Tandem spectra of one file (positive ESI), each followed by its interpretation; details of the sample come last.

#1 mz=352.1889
strong (>15%): m/z 101.071; 266.153 [C18H20NO+ (loss of C4H6O2)]; 334.182 [C22H24NO2+ (loss of H2O)]; 352.191 [C22H26NO3+ (precursor)]
weak (<15%): m/z 59.061; 95.085 [C7H11+]; 224.107 [C15H14NO+ (loss of C7H12O2)]; 250.159 [C18H20N+ (loss of C4H6O3)]; 252.138 [C17H18NO+ (loss of C5H8O2)]; 264.138 [C18H18NO+ (loss of C4H8O2)]; 264.174 [C19H22N+ (loss of C3H4O3)]; 290.153 [C20H20NO+ (loss of C2H6O2)]; 292.168 [C20H22NO+ (loss of C2H4O2)]; 306.185 [C21H24NO+ (loss of CH2O2)]; 308.163; 310.177; 316.170 [C22H22NO+ (loss of 2 H2O)]; 323.222; 334.217; 334.249; 335.181; 335.258
What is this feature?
Ion formula probably C22H26NO3+. This scan alone may not settle the call. RT = 3.6 min

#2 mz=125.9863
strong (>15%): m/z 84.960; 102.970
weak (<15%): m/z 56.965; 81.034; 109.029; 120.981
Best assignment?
Likely calcium adduct ion: CaC3H4NO2+. RT = 2.9 min

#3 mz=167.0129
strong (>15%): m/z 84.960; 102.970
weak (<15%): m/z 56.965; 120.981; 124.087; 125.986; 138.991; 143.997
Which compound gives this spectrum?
Reads as inorganic or metal-containing ion. RT = 3.4 min

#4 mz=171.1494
strong (>15%): m/z 72.045 [C3H6NO+ (loss of C6H13N)]; 83.086 [C6H11+ (loss of C3H8N2O)]; 88.953; 89.071 [C3H9N2O+ (loss of C6H10)]; 100.112 [C6H14N+ (loss of C3H5NO)]; 130.967; 142.147; 148.977; 171.149 [C9H19N2O+ (precursor)]
weak (<15%): m/z 69.070 [C5H9+ (loss of C4H10N2O)]; 72.081 [C4H10N+ (loss of C5H9NO)]; 74.931; 76.928; 89.940; 106.963; 107.951; 113.108 [C6H13N2+ (loss of C3H6O)]; 124.974; 125.961; 130.061; 147.945; 148.019
Annotation?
Ion C9H19N2O+, likely [M+H]+ of C9H18N2O; structure open. RT = 2.9 min.
Chance of each structure for C9H18N2O [M+H]+: 3-Cyclohexyl-1,1-dimethylurea, CN(C)C(=O)NC1CCCCC1, p=0.32; 1-Cyclohexyl-3-ethylurea, CCNC(=O)NC1CCCCC1, p=0.04; other, p=0.64

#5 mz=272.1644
strong (>15%): m/z 214.123 [C14H16NO+ (loss of C3H6O)]; 226.123 [C15H16NO+ (loss of C2H6O)]; 254.118; 254.154 [C17H20NO+ (loss of H2O)]; 255.198; 272.165 [C17H22NO2+ (precursor)]
weak (<15%): m/z 95.086 [C7H11+ (loss of C10H11NO2)]; 160.076 [C10H10NO+ (loss of C7H12O)]; 170.097 [C12H12N+ (loss of C5H10O2)]; 172.076; 174.092; 186.092; 198.092; 202.087 [C12H12NO2+ (loss of C5H10)]; 212.107 [C14H14NO+ (loss of C3H8O)]; 216.103 [C13H14NO2+ (loss of C4H8)]; 226.159 [C16H20N+ (loss of CH2O2)]; 230.118 [C14H16NO2+ (loss of C3H6)]; 236.144; 240.139; 243.158; 255.158
What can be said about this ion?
Ion C17H22NO2+, likely [M+H]+ of C17H21NO2; structure open. RT = 2.9 min

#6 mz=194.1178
strong (>15%): m/z 58.066 [C3H8N+ (loss of C8H8O2)]; 135.044 [C8H7O2+ (loss of C3H9N)]; 194.118 [C11H16NO2+ (precursor)]
weak (<15%): m/z 89.060; 107.049 [C7H7O+ (loss of C4H9NO)]; 136.048; 137.096
What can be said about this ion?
Ion C11H16NO2+, likely [M]+ of C11H16NO2; structure open. RT = 2.9 min.
Chance of each structure for C11H16NO2 [M]+: (4-carboxyphenyl)methyl-trimethylazanium, C[N+](C)(C)Cc1ccc(C(=O)O)cc1, p=0.57; (3-carboxyphenyl)methyl-trimethylazanium, C[N+](C)(C)Cc1cccc(C(=O)O)c1, p=0.06; other, p=0.37

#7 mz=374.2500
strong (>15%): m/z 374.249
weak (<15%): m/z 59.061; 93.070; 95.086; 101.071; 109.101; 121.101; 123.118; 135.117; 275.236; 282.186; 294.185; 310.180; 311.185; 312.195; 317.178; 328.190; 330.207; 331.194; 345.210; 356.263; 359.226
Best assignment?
By mass alone: 135.117 C10H15+, 123.118 C9H15+, 121.101 C9H13+, 109.101 C8H13+, 101.071 C4H9N2O+, 95.086 C7H11+, 93.070 C7H9+, 59.061 C2H7N2+. RT = 3.4 min

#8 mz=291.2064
strong (>15%): m/z 148.076 [C9H10NO+ (loss of C8H17NO)]; 228.139 [C15H18NO+ (loss of C2H9NO)]; 246.149 [C15H20NO2+ (loss of C2H7N)]
weak (<15%): m/z 83.050; 122.097 [C8H12N+ (loss of C9H15NO2)]; 134.060; 136.112 [C9H14N+ (loss of C8H13NO2)]; 160.077; 162.092 [C10H12NO+ (loss of C7H15NO)]; 174.091; 186.091; 190.123; 200.107; 200.143 [C14H18N+ (loss of C3H9NO2)]; 204.139 [C13H18NO+ (loss of C4H9NO)]; 210.128; 229.142; 247.152; 254.154; 272.166; 274.159; 275.130
What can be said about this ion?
Ion formula probably C17H27N2O2+. RT = 2.9 min

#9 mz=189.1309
strong (>15%): m/z 69.070 [C5H9+ (loss of C5H12OS)]; 77.006 [C2H5OS+ (loss of C8H16)]; 83.086 [C6H11+ (loss of C4H10OS)]; 189.131 [C10H21OS+ (precursor)]
weak (<15%): m/z 55.055 [C4H7+ (loss of C6H14OS)]; 57.070 [C4H9+ (loss of C6H12OS)]; 62.990 [CH3OS+ (loss of C9H18)]; 71.086 [C5H11+ (loss of C5H10OS)]; 73.011 [C3H5S+ (loss of C7H16O)]; 73.029; 81.070 [C6H9+ (loss of C4H12OS)]; 91.021 [C3H7OS+ (loss of C7H14)]; 95.086 [C7H11+ (loss of C3H10OS)]; 97.101 [C7H13+ (loss of C3H8OS)]; 105.037 [C4H9OS+ (loss of C6H12)]; 133.068 [C6H13OS+ (loss of C4H8)]; 143.086; 157.093; 160.076; 161.097; 166.943; 170.096
What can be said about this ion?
Ion C10H21OS+, likely [M+H]+ of C10H20OS; structure open. RT = 2.9 min

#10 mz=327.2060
strong (>15%): m/z 264.138 [C18H18NO+ (loss of C2H9NO)]; 282.149 [C18H20NO2+ (loss of C2H7N)]; 299.130
weak (<15%): m/z 81.070; 163.039; 170.060 [C11H8NO+ (loss of C9H19NO)]; 175.016; 184.076 [C12H10NO+ (loss of C8H17NO)]; 198.091 [C13H12NO+ (loss of C7H15NO)]; 231.078; 236.143 [C17H18N+ (loss of C3H9NO2)]; 240.139 [C16H18NO+ (loss of C4H9NO)]; 254.151; 265.142; 268.168; 282.181; 283.150; 308.162; 309.197; 310.145; 310.178; 327.210 [C20H27N2O2+ (precursor)]
What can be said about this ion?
Ion C20H27N2O2+, likely [M+NH4]+ of C20H23NO2; structure open. This scan alone may not settle the call. RT = 3.1 min

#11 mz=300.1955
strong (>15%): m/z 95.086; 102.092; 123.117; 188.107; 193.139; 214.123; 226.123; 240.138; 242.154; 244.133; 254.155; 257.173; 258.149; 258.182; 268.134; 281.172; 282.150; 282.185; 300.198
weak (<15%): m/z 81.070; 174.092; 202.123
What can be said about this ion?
Precursor loses H2O to 282.185, C3H6 to 258.149, C4H8 to 244.133. By mass alone: 123.117 C9H15+, 102.092 C5H12NO+, 95.086 C7H11+, 81.070 C6H9+. RT = 3.5 min

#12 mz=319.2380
strong (>15%): m/z 218.154 [C14H20NO+ (loss of C5H11NO)]; 232.170 [C15H22NO+ (loss of C4H9NO)]; 256.169 [C17H22NO+ (loss of C2H9NO)]; 274.180 [C17H24NO2+ (loss of C2H7N)]; 300.172; 301.176; 302.153
weak (<15%): m/z 95.086 [C7H11+]; 136.112 [C9H14N+ (loss of C10H17NO2)]; 150.128 [C10H16N+ (loss of C9H15NO2)]; 162.091 [C10H12NO+ (loss of C9H19NO)]; 176.107 [C11H14NO+ (loss of C8H17NO)]; 190.123 [C12H16NO+ (loss of C7H15NO)]; 200.107; 204.138 [C13H18NO+ (loss of C6H13NO)]; 214.123; 228.175 [C16H22N+ (loss of C3H9NO2)]; 257.173; 275.183; 276.138; 292.169; 302.189
What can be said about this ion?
Ion formula probably C19H31N2O2+. RT = 3.5 min

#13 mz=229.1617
strong (>15%): m/z 229.162 [C13H25OS+ (precursor)]
weak (<15%): m/z 55.055 [C4H7+ (loss of C9H18OS)]; 62.990 [CH3OS+ (loss of C12H22)]; 67.055 [C5H7+ (loss of C8H18OS)]; 69.070 [C5H9+ (loss of C8H16OS)]; 77.006 [C2H5OS+ (loss of C11H20)]; 81.070 [C6H9+ (loss of C7H16OS)]; 83.086 [C6H11+ (loss of C7H14OS)]; 91.021 [C3H7OS+ (loss of C10H18)]; 95.086 [C7H11+ (loss of C6H14OS)]; 97.101 [C7H13+ (loss of C6H12OS)]; 105.037 [C4H9OS+ (loss of C9H16)]; 109.101 [C8H13+ (loss of C5H12OS)]; 111.117 [C8H15+ (loss of C5H10OS)]; 119.052 [C5H11OS+ (loss of C8H14)]; 123.117 [C9H15+ (loss of C4H10OS)]; 137.133 [C10H17+ (loss of C3H8OS)]; 160.076; 174.091; 179.180 [C13H23+ (loss of H2OS)]; 195.118; 213.128
Identity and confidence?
Ion C13H25OS+, likely [M+H]+ of C13H24OS; structure open. RT = 3.7 min

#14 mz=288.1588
strong (>15%): m/z 175.016; 246.149 [C15H20NO2+ (loss of C2H2O)]; 270.149 [C17H20NO2+ (loss of H2O)]
weak (<15%): m/z 57.070 [C4H9+]; 95.086; 160.076 [C10H10NO+ (loss of C7H12O2)]; 176.019; 178.123; 186.091; 204.102 [C12H14NO2+ (loss of C5H8O)]; 214.123; 228.102; 228.139 [C15H18NO+ (loss of C2H4O2)]; 230.154 [C15H20NO+ (loss of C2H2O2)]; 231.078; 232.082; 242.154 [C16H20NO+ (loss of CH2O2)]; 247.113; 247.151; 256.132; 269.172; 271.152
What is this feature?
Ion C17H22NO3+, likely [M+H]+ of C17H21NO3; structure open. RT = 3.1 min

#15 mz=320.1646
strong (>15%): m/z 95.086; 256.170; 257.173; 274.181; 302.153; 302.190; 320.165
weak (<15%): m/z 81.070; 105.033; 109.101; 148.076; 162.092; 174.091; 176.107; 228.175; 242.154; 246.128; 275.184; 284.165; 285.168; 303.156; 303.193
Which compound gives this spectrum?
Ion formula probably C21H22NO2+. RT = 3.2 min

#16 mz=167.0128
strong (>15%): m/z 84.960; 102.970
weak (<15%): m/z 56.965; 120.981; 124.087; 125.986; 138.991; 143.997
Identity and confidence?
Reads as inorganic or metal-containing ion. RT = 3.2 min

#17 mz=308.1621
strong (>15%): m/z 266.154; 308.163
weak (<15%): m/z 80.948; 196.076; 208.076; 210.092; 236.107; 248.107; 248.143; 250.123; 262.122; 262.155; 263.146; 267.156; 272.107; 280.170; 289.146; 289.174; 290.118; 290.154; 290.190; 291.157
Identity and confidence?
Ion formula probably C18H23NNaO2+. Another ion of the same compound would help confirm this. RT = 3.4 min

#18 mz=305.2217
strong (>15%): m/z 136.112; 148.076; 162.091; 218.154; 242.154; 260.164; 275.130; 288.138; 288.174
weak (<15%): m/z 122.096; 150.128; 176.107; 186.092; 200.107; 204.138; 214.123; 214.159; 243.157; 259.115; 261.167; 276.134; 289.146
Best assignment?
Precursor loses C2H7N to 260.164, C3H9NO2 to 214.159. By mass alone: 150.128 C10H16N+, 136.112 C9H14N+, 122.096 C8H12N+. Formula candidates: C18H29N2O2+, score 0.13. RT = 3.2 min

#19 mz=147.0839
strong (>15%): m/z 55.055 [C4H7+ (loss of C3H8OS)]; 77.006 [C2H5OS+ (loss of C5H10)]; 97.101 [C7H13+ (loss of H2OS)]; 123.965; 124.015; 147.084 [C7H15OS+ (precursor)]
weak (<15%): m/z 58.996 [C2H3S+ (loss of C5H12O)]; 62.990 [CH3OS+ (loss of C6H12)]; 64.928; 67.055 [C5H7+ (loss of C2H8OS)]; 69.070 [C5H9+ (loss of C2H6OS)]; 73.011 [C3H5S+ (loss of C4H10O)]; 84.960; 85.101 [C6H13+ (loss of CH2OS)]; 87.026 [C4H7S+ (loss of C3H8O)]; 88.953; 91.021 [C3H7OS+ (loss of C4H8)]; 95.086 [C7H11+ (loss of H4OS)]; 97.008; 104.045; 122.019; 142.026
Which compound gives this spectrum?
Ion C7H15OS+, likely [M+H]+ of C7H14OS; structure open. RT = 2.9 min

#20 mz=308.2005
strong (>15%): m/z 308.201 [C21H26NO+ (precursor)]
weak (<15%): m/z 80.948; 200.107 [C13H14NO+ (loss of C8H12)]; 222.149; 244.133; 246.149; 248.107; 250.121; 251.131 [C17H17NO+•]; 252.135; 265.146 [C18H19NO+•]; 266.118; 266.151; 268.131; 279.162 [C19H21NO+•]; 280.167; 289.178; 290.154; 290.189; 291.195; 293.177 [C20H23NO+•]; 294.181
What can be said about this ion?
Ion formula probably C21H26NO+. RT = 3.0 min

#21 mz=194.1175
strong (>15%): m/z 58.066 [C3H8N+ (loss of C8H8O2)]; 135.044 [C8H7O2+ (loss of C3H9N)]; 194.117 [C11H16NO2+ (precursor)]
weak (<15%): m/z 56.965; 57.070; 89.060; 107.049; 111.968; 133.086; 136.048; 137.097; 149.059; 159.048; 168.054; 170.055; 179.060
Identity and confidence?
Ion C11H16NO2+, likely [M]+ of C11H16NO2; structure open. RT = 3.6 min.
Chance of each structure for C11H16NO2 [M]+: (4-carboxyphenyl)methyl-trimethylazanium, C[N+](C)(C)Cc1ccc(C(=O)O)cc1, p=0.57; (3-carboxyphenyl)methyl-trimethylazanium, C[N+](C)(C)Cc1cccc(C(=O)O)c1, p=0.06; other, p=0.37

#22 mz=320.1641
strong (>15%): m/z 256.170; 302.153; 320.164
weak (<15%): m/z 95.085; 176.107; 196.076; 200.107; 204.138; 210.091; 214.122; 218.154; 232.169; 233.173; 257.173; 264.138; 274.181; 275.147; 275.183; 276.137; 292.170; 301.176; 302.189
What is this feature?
Ion formula probably C21H22NO2+. RT = 3.5 min

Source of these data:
Source given for the study: environmental samples
Mass spectrometer: Q Exactive
Preparation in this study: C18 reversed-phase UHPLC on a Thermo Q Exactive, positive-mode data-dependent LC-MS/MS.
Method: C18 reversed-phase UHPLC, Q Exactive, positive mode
Study: EMP 500 Metabolomics
MassIVE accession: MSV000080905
